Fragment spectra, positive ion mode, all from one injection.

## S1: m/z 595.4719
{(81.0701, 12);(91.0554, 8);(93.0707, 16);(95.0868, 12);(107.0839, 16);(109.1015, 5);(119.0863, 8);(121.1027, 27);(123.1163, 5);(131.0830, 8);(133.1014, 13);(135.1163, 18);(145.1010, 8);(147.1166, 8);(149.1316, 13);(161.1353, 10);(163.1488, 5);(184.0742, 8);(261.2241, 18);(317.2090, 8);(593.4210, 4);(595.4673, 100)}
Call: Small ions: 147.1166 C11H15+, 145.1010 C11H13+, 135.1163 C10H15+, 133.1014 C10H13+, 123.1163 C9H15+, 109.1015 C8H13+, 81.0701 C6H9+. Eluted at 9.7 min.

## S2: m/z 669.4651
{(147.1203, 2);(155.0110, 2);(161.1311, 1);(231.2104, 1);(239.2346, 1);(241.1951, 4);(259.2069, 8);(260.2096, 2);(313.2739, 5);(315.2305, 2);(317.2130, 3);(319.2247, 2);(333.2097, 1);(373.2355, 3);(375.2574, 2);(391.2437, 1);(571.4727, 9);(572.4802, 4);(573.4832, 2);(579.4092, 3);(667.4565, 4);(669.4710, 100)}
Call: Unassigned. Eluted at 9.8 min.

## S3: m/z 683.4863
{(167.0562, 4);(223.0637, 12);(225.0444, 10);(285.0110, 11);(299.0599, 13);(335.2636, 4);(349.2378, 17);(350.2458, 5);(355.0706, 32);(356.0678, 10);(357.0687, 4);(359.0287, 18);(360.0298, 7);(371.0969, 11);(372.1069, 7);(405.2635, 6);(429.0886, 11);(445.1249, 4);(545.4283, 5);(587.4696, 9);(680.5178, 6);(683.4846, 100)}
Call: Likely siloxane background ion. Estimated probability 0.95. Eluted at 10.0 min.

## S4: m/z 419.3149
{(85.1014, 6) <C6H13+>;(149.0232, 100) <C8H5O3+>;(150.0267, 7);(151.0749, 24) <C9H11O2+>;(152.0767, 5);(153.0559, 13);(177.0868, 5);(191.1115, 7)}
Call: Likely formula C26H42O4 ([M+H]+, ion C26H43O4+). A better scan would help confirm this. Estimated probability 0.81. Eluted at 10.2 min.
Candidates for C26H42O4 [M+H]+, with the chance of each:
Diisononyl phthalate, CC(C)CCCCCCOC(=O)c1ccccc1C(=O)OCCCCCCC(C)C: 30%
Octyl decyl phthalate, CCCCCCCCCCOC(=O)c1ccccc1C(=O)OCCCCCCCC: 3%
Dinonyl phthalate, CCCCCCCCCOC(=O)c1ccccc1C(=O)OCCCCCCCCC: 3%
none of these: 64%

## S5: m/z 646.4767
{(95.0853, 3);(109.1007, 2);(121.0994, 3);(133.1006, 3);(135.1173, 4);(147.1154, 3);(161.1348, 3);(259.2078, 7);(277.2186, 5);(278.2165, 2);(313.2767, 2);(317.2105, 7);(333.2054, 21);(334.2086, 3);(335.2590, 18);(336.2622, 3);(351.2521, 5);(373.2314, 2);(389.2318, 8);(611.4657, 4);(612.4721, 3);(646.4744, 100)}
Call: Small ions: 135.1173 C10H15+, 109.1007 C8H13+, 95.0853 C7H11+. Eluted at 10.2 min.

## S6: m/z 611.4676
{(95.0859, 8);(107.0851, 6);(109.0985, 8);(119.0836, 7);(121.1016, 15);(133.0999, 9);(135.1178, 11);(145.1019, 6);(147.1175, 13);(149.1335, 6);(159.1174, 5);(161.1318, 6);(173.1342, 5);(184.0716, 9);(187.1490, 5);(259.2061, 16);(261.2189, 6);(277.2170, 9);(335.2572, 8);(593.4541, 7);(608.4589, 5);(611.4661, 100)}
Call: Small ions: 159.1174 C12H15+, 147.1175 C11H15+, 121.1016 C9H13+, 107.0851 C8H11+, 95.0859 C7H11+. Eluted at 10.2 min.

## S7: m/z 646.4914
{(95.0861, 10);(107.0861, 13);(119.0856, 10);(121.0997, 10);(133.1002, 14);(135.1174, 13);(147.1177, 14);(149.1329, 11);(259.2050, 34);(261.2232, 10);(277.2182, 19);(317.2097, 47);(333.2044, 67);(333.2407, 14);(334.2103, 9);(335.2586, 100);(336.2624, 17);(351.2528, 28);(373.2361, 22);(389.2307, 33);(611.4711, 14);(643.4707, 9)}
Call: Small ions: 149.1329 C11H17+, 135.1174 C10H15+, 119.0856 C9H11+, 107.0861 C8H11+, 95.0861 C7H11+. Eluted at 10.2 min.

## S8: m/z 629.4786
{(81.0684, 9);(95.0862, 9) <C7H11+>;(107.0842, 12);(109.1011, 24) <C8H13+>;(121.0998, 16);(123.1180, 9);(131.0837, 9);(133.1023, 11);(135.1159, 19) <C10H15+>;(147.1139, 12);(149.1327, 12) <C11H17+>;(187.1470, 14);(259.2055, 23) <C18H27O+>;(261.2226, 14);(277.2159, 23) <C18H29O2+>;(333.2419, 8) <C21H33O3+>;(335.2587, 100) <C21H35O3+>;(336.2621, 30);(351.2545, 27);(352.2629, 10);(611.4666, 35) <C39H63O5+ (H2O lost)>;(612.4687, 18)}
Call: Best ion formula, uncertain: C39H65O6+. This ion alone may not settle the call. Estimated probability 0.85. Eluted at 10.2 min.

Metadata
Source given for the study: food metagenome
Instrument: maXis
Method: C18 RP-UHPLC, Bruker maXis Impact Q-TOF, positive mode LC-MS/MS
Material: food and beverage
Extract: ethanol
Project: Global Foodomics dataset 3500
Repository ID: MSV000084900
